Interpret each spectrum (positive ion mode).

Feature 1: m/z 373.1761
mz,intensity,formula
282.0760,21,
300.0866,100,C16H14NO5+ (C4H11N lost)
328.1181,16,C18H18NO5+ (C2H7N lost)
-> C20H25N2O5+; most likely C20H24N2O5 as [M+H]+. No structure assigned. This scan alone may not settle the call. Confidence 0.77. tR 5.5 min.
Ranked candidates for C20H24N2O5 [M+H]+: 0.16 O=C(O)C(Cc1ccccc1)NC(=O)C1CCCN1Cc1ccc(CO)o1 (in silico); 0.84 other

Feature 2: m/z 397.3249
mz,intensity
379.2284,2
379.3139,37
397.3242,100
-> Formula candidates: C23H45N2OS+, score 0.32. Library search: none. tR 5.6 min.

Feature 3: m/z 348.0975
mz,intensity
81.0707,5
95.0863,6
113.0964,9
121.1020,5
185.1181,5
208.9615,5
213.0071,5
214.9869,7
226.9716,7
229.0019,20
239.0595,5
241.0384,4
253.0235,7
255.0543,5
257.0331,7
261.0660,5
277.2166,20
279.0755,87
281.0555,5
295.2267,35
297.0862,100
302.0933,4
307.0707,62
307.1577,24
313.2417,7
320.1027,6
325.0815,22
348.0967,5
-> By mass alone: 121.1020 C9H13+, 113.0964 C7H13O+, 95.0863 C7H11+. Formula: undetermined. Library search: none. tR 5.9 min.

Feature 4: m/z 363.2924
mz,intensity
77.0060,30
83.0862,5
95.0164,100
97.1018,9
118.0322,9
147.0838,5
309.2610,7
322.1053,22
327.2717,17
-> Mass differences fit 2 H2O to 327.2717. By mass alone: 97.1018 C7H13+, 83.0862 C6H11+. Formula candidates: C20H43O3S+, score 0.10. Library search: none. tR 6.1 min.

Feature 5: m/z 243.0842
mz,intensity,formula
95.0859,5,C7H11+
109.1015,4,
179.0497,6,C13H7O+ (C2H8S lost)
200.0719,19,
211.0573,9,
226.0812,100,C15H14S+•
243.0839,72,C15H15OS+ (precursor)
-> C15H15OS+; most likely C15H14OS as [M+H]+. No structure assigned. Confidence 0.79. tR 6.2 min.
Ranked candidates for C15H14OS [M+H]+: 0.12 9,9-dimethylthioxanthene 10-oxide, CC1(C)c2ccccc2S(=O)c2ccccc21; 0.08 2,7-dimethyl-9H-thioxanthene 10-oxide, Cc1ccc2c(c1)Cc1cc(C)ccc1S2=O; 0.05 2,6-dimethyl-9H-thioxanthene 10-oxide, Cc1ccc2c(c1)Cc1ccc(C)cc1S2=O; 0.05 1,2-dimethyl-9H-thioxanthene 10-oxide, Cc1ccc2c(c1C)Cc1ccccc1S2=O; 0.03 2,3-dimethyl-9H-thioxanthene 10-oxide, Cc1cc2c(cc1C)S(=O)c1ccccc1C2; 0.67 other

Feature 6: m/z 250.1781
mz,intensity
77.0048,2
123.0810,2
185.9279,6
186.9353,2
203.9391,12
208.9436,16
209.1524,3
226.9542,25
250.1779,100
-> Reads as inorganic or metal-containing ion. Confidence 0.80. tR 5.5 min.

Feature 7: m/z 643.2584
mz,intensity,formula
109.0262,2,C4H6NaO2+
127.0370,2,C4H8NaO3+
195.0629,29,C8H12NaO4+
213.0734,8,C8H14NaO5+
281.0997,51,C12H18NaO6+
299.1090,13,
367.1359,26,C16H24NaO8+
385.1466,17,C16H26NaO9+
397.1851,2,C18H30NaO8+
453.1730,14,C20H30NaO10+
471.1862,6,
539.2114,8,C24H36NaO12+
557.2213,5,C24H38NaO13+ (C4H6O2 lost)
643.2579,100,C28H44NaO15+ (precursor)
-> Likely CC(O)CC(=O)OC(C)CC(=O)OC(C)CC(=O)OC(C)CC(=O)OC(C)CC(=O)OC(C)CC(=O)OC(C)CC(=O)O (C28H44O15, [M+Na]+). Class: Carboxylic acids and derivatives. Confidence 0.79. tR 6.0 min.
Ranked candidates for C28H44O15 [M+Na]+: 0.79 CC(O)CC(=O)OC(C)CC(=O)OC(C)CC(=O)OC(C)CC(=O)OC(C)CC(=O)OC(C)CC(=O)OC(C)CC(=O)O; 0.21 other

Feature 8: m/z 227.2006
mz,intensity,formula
81.0704,25,C6H9+
83.0862,38,C6H11+
85.0652,10,C5H9O+
85.1017,10,C6H13+
90.9772,100,
93.0704,16,C7H9+
95.0860,43,C7H11+
97.0652,12,C6H9O+
97.1018,21,C7H13+
107.0860,27,C8H11+
109.1014,24,C8H13+
111.0807,13,C7H11O+
111.1170,15,C8H15+
116.9720,14,
117.9796,13,
121.1014,29,C9H13+
125.0962,15,C8H13O+
127.0757,36,C7H11O2+
135.1169,39,
139.1117,14,C9H15O+ (C5H12O lost)
149.1322,17,C11H17+ (C3H10O2 lost)
153.1271,11,C10H17O+ (C4H10O lost)
158.9639,11,
161.9697,21,
186.1856,29,
191.1792,46,C14H23+ (2 H2O lost)
209.1536,19,
209.1897,27,C14H25O+ (H2O lost)
-> The ion is C14H27O2+. Confidence 1.00. tR 6.2 min.
Ranked candidates for C14H26O2 [M+H]+: 0.27 delta-Tetradecalactone, CCCCCCCCCC1CCCC(=O)O1; 0.73 other

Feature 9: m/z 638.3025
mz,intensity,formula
87.0447,20,C4H7O2+
155.0703,100,C8H11O3+
173.0812,17,C8H13O4+
241.1076,12,C12H17O5+
259.1177,23,C12H19O6+
277.1285,6,C12H21O7+
345.1553,14,C16H25O8+
363.1654,5,C16H27O9+
-> Likely CC(O)CC(=O)OC(C)CC(=O)OC(C)CC(=O)OC(C)CC(=O)OC(C)CC(=O)OC(C)CC(=O)OC(C)CC(=O)O (C28H44O15, [M+NH4]+). Class: Carboxylic acids and derivatives. Confidence 0.75. tR 6.0 min.
Ranked candidates for C28H44O15 [M+NH4]+: 0.75 CC(O)CC(=O)OC(C)CC(=O)OC(C)CC(=O)OC(C)CC(=O)OC(C)CC(=O)OC(C)CC(=O)OC(C)CC(=O)O; 0.25 other

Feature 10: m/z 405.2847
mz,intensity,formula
81.0705,10,C6H9+
85.1018,8,C6H13+
93.0705,7,C7H9+
95.0860,11,C7H11+
97.1016,4,C7H13+
99.0809,7,C6H11O+
107.0858,5,C8H11+
113.0963,11,C7H13O+
121.1015,12,C9H13+
133.1012,5,C10H13+
139.1118,11,C9H15O+
147.1169,7,C11H15+
151.1117,11,C10H15O+
155.1070,4,C9H15O2+
165.1274,11,C11H17O+
183.1381,9,C11H19O2+
203.1282,6,C10H19O4+
221.1538,6,C14H21O2+
241.1438,4,
259.2060,4,C18H27O+
277.2162,100,C18H29O2+
295.2267,25,C18H31O3+
314.0942,4,
328.0141,9,
332.1030,5,
351.2530,10,C21H35O4+ (3 H2O lost)
369.2634,13,C21H37O5+ (2 H2O lost)
387.2737,13,C21H39O6+ (H2O lost)
-> Tentatively the lipid MG 18:1;O3 (C21H40O7, [M+H]+). Confidence 0.56. tR 5.3 min.

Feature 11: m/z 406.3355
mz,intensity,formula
77.0061,12,C2H5OS+
81.0704,9,C6H9+
95.0164,33,C2H7O2S+
95.0862,12,C7H11+
123.1175,4,C9H15+
307.2447,5,
325.2556,100,C20H37OS+ (C2H11NO2 lost)
343.2276,6,
343.2664,64,C20H39O2S+ (C2H9NO lost)
-> Tentative composition C22H48NO3S+. Confidence 0.53. tR 6.1 min.

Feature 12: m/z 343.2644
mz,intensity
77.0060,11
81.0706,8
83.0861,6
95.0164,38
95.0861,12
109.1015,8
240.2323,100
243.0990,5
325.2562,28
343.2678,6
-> By mass alone: 109.1015 C8H13+, 95.0861 C7H11+, 83.0861 C6H11+, 81.0706 C6H9+. Formula: undetermined. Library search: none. tR 5.6 min.

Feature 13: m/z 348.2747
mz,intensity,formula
81.0705,9,C6H9+
85.1017,13,C6H13+
93.0704,6,C7H9+
95.0860,14,C7H11+
99.0810,4,C6H11O+
107.0859,5,C8H11+
113.0964,20,C7H13O+
121.1014,15,C9H13+
139.1118,15,C9H15O+
147.1169,8,C11H15+
149.0963,4,C10H13O+
151.1118,5,C10H15O+
157.1221,6,C9H17O2+
165.1275,11,C11H17O+
167.1067,6,C10H15O2+
183.1381,7,C11H19O2+
185.1174,12,C10H17O3+
203.1277,10,C10H19O4+
211.1328,9,
229.0014,9,
259.2054,5,C18H27O+ (H11NO4 lost)
277.2162,43,C18H29O2+ (H9NO3 lost)
279.0757,6,
295.2267,100,C18H31O3+ (2 H2O + NH3 lost)
297.0860,7,
307.0707,5,
307.1571,11,
313.2380,9,C18H33O4+ (H2O + NH3 lost)
-> Tentatively the lipid FA 18:1;O3 (C18H34O5, [M+NH4]+). Confidence 0.57. tR 6.0 min.

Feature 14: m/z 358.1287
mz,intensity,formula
226.9488,13,
240.1027,5,C15H14NO2+
242.9438,44,
249.9650,34,
260.9538,8,
265.9599,10,
266.0811,38,C16H12NO3+ (C3H8O3 lost)
267.9748,5,
268.9958,11,
275.0089,6,
284.0913,22,
292.0118,46,
310.0218,5,
312.0864,92,C17H14NO5+ (C2H6O lost)
330.0972,100,C17H16NO6+ (C2H4 lost)
-> Tentative composition C19H20NO6+. Confidence 0.80. tR 5.4 min.

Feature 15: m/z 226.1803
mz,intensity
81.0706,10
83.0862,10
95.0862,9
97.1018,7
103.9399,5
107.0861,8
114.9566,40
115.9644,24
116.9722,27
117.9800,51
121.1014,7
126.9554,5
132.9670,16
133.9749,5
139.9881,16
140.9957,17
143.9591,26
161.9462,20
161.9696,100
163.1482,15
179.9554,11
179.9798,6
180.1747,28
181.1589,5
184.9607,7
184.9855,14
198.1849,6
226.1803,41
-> The ion is C13H24NO2+. This scan alone may not settle the call. Much of the strong signal is not assigned to this ion. tR 5.3 min.

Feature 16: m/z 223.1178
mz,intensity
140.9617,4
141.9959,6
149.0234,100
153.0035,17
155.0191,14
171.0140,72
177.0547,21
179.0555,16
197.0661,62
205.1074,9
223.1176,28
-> Tentative composition C9H19O6+. This spectrum alone may not be enough to confirm it. Much of the strong signal is not assigned to this ion. tR 5.9 min.

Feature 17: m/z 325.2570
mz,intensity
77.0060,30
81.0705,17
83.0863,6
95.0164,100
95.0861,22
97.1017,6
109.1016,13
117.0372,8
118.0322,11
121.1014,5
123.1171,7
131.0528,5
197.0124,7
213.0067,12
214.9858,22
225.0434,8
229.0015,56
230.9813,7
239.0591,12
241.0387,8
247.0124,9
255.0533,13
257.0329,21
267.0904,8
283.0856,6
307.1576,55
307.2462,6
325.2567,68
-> Tentative composition C20H37OS+. This ion alone may not settle the call. Much of the strong signal is not assigned to this ion. tR 6.3 min.

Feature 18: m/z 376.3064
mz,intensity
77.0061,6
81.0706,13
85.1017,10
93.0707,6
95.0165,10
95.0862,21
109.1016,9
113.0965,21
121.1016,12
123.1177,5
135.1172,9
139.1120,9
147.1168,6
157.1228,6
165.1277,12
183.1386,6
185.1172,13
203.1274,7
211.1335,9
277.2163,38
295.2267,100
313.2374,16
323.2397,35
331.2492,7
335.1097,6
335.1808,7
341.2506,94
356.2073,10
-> By mass alone: 165.1277 C11H17O+, 157.1228 C9H17O2+, 147.1168 C11H15+, 139.1120 C9H15O+, 135.1172 C10H15+, 123.1177 C9H15+, 121.1016 C9H13+, 113.0965 C7H13O+, 109.1016 C8H13+, 95.0862 C7H11+, 93.0707 C7H9+, 85.1017 C6H13+, 81.0706 C6H9+. Formula: undetermined. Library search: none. tR 6.1 min.

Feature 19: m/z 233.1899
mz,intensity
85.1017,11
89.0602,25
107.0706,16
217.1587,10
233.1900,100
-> Tentative composition C16H25O+. tR 6.4 min.

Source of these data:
Instrument: Q Exactive
Run type: pooled QC
Study: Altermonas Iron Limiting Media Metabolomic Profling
